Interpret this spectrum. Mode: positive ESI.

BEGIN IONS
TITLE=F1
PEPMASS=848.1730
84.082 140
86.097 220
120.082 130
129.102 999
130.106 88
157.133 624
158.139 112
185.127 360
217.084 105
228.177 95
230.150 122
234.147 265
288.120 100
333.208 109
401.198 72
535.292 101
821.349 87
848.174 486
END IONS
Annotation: Fragments with one fitting formula: 86.097 C5H12N+, 84.082 C5H10N+. Often a marker: 86.097 (leucine or isoleucine immonium); isomers are possible. RT = 254 s

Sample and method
Source given for the study: food metagenome
Instrument: maXis
This injection: food type: Fish_NS_as_to_type_raw; method: C18 RP-UHPLC, positive mode, Bruker maXis Impact; setting: food; material: utaka (fish); extract: ethanol
Dataset: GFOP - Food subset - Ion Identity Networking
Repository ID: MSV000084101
